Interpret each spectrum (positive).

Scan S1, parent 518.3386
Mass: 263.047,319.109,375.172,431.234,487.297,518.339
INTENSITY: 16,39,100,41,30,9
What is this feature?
Losses from the precursor: CH5N to 487.297. Ranked ion formulas (unconfirmed): C30H49NO4P+ (97% of fragment height). Retention time: 6.6 min.

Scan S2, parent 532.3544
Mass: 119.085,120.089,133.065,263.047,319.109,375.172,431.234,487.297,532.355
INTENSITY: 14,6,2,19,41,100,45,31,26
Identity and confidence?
Losses from the precursor: C2H7N to 487.297. Tentative composition C31H48NO6+. What was isolated is the M+2 isotope of that ion. Retention time: 6.6 min.

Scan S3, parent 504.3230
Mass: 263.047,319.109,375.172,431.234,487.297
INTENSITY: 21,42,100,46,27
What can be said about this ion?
Losses from the precursor: NH3 to 487.297. [M+NH4]+ of C29H43O4P; best candidate, uncertain: CC(C)(C)c1cc2c(c(C(C)(C)C)c1)OP(=O)(O)Oc1c(cc(C(C)(C)C)cc1C(C)(C)C)C2. Retention time: 6.7 min.
Structure candidates for C29H43O4P [M+NH4]+, most likely first: CC(C)(C)c1cc2c(c(C(C)(C)C)c1)OP(=O)(O)Oc1c(cc(C(C)(C)C)cc1C(C)(C)C)C2: 63%; none of these: 37%

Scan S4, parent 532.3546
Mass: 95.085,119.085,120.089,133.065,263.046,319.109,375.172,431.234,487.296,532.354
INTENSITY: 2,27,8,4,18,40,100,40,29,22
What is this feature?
Tentative composition C31H48NO6+. What was isolated is the M+2 isotope of that ion. Retention time: 6.8 min.

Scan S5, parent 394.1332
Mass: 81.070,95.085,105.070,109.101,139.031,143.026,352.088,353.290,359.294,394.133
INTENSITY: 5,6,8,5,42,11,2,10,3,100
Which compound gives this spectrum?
Peaks explained: 143.026 C7H8ClO+, 139.031 C8H8Cl+. Tentative composition C21H26Cl2NO2+. Retention time: 6.8 min.

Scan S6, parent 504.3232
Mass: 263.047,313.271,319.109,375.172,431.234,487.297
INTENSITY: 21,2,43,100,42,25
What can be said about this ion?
Losses from the precursor: NH3 to 487.297. Peaks explained: 487.297 C29H44O4P+, 431.234 C25H36O4P+, 375.172 C21H28O4P+, 319.109 C17H20O4P+, 263.047 C13H12O4P+. [M+NH4]+ of C29H43O4P; best candidate, uncertain: CC(C)(C)c1cc2c(c(C(C)(C)C)c1)OP(=O)(O)Oc1c(cc(C(C)(C)C)cc1C(C)(C)C)C2. Retention time: 6.8 min.
Structure candidates for C29H43O4P [M+NH4]+, most likely first: CC(C)(C)c1cc2c(c(C(C)(C)C)c1)OP(=O)(O)Oc1c(cc(C(C)(C)C)cc1C(C)(C)C)C2: 63%; none of these: 37%

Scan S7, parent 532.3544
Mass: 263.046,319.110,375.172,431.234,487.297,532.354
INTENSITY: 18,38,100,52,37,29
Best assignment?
Losses from the precursor: C2H7N to 487.297. Tentative composition C31H48NO6+. What was isolated is the M+2 isotope of that ion. Retention time: 6.9 min.

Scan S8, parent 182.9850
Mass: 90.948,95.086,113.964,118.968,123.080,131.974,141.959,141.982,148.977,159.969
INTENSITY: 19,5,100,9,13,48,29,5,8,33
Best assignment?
Likely inorganic or metal-containing ion. Retention time: 6.9 min.

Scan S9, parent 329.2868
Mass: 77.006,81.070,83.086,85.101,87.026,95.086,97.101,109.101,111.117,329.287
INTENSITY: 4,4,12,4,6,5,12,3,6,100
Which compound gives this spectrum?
Fragment formulas: 97.101 C7H13+, 83.086 C6H11+. Ion C20H41OS+, likely [M+H]+ of C20H40OS; structure open. Retention time: 6.9 min.

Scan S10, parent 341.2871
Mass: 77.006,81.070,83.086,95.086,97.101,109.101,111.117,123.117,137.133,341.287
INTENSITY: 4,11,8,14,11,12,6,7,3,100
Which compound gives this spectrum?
Low-mass fragments fit 137.133 C10H17+, 123.117 C9H15+, 111.117 C8H15+, 109.101 C8H13+, 97.101 C7H13+, 95.086 C7H11+, 83.086 C6H11+, 81.070 C6H9+. Ranked ion formulas (unconfirmed): C21H41OS+ (96% of fragment height). Retention time: 6.9 min.

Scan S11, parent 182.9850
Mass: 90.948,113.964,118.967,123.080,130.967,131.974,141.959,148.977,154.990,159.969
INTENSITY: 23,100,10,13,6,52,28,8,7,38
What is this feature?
Likely inorganic or metal-containing ion. Retention time: 7.0 min.

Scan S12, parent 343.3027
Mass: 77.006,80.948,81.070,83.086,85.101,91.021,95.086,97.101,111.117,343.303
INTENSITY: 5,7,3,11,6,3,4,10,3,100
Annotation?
Low-mass fragments fit 111.117 C8H15+, 97.101 C7H13+, 95.086 C7H11+, 85.101 C6H13+, 83.086 C6H11+, 81.070 C6H9+. Retention time: 7.0 min.

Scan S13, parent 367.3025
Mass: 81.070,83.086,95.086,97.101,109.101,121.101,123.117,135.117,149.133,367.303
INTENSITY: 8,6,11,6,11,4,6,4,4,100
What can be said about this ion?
Low-mass fragments fit 135.117 C10H15+, 123.117 C9H15+, 121.101 C9H13+, 109.101 C8H13+, 97.101 C7H13+, 95.086 C7H11+, 83.086 C6H11+, 81.070 C6H9+. Ranked ion formulas (unconfirmed): C23H43OS+ (100% of fragment height). Retention time: 7.1 min.

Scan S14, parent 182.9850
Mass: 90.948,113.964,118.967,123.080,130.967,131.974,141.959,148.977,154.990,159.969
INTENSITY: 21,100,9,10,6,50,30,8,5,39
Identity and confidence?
Likely inorganic or metal-containing ion. Retention time: 7.1 min.

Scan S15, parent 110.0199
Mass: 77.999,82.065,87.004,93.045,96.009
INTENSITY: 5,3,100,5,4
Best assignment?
Likely magnesium adduct ion: MgC2H4N3O+. A better scan would help confirm this. Retention time: 7.1 min.

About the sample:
Sample origin: Homo sapiens
Acquired on: Q Exactive
Study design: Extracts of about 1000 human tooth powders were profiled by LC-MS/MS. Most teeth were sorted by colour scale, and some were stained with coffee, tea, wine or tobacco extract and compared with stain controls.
Clinical group: no disease reported
Method: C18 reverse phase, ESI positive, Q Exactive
Extract: methanol-water (1:1)
Material: tooth powder
Title: phase2 1000 teeth
Keywords: Teeth, Stains
Repository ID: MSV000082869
